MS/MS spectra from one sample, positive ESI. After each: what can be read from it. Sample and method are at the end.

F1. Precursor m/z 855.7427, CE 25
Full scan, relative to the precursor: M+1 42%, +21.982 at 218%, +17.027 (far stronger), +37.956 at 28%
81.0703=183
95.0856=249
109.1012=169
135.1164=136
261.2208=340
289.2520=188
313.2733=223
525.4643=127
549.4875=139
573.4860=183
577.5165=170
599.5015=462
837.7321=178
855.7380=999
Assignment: Small ions: 135.1164 C10H15+, 109.1012 C8H13+, 95.0856 C7H11+, 81.0703 C6H9+. No formula scored well. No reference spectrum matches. Elutes at 17.1 min.

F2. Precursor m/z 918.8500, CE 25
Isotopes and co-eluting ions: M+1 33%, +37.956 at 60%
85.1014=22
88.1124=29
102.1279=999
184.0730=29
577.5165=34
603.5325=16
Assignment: Best ion formula, uncertain: C58H112NO6+. Class: Glycerolipids. Estimated probability 0.88. Elutes at 17.1 min.

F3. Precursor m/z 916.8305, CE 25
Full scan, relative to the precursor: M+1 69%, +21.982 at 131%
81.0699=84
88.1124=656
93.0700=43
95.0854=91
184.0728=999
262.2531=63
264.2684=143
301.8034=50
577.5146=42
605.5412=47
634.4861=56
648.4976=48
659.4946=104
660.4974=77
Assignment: Small ions: 95.0854 C7H11+, 88.1124 C5H14N+, 81.0699 C6H9+. No formula scored well. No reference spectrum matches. Elutes at 17.1 min.

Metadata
Sample origin: Homo sapiens
Acquired on: ABI Sciex 6600 TripleTOF
Material: Cultured cells
Genotype: wild type
Strain: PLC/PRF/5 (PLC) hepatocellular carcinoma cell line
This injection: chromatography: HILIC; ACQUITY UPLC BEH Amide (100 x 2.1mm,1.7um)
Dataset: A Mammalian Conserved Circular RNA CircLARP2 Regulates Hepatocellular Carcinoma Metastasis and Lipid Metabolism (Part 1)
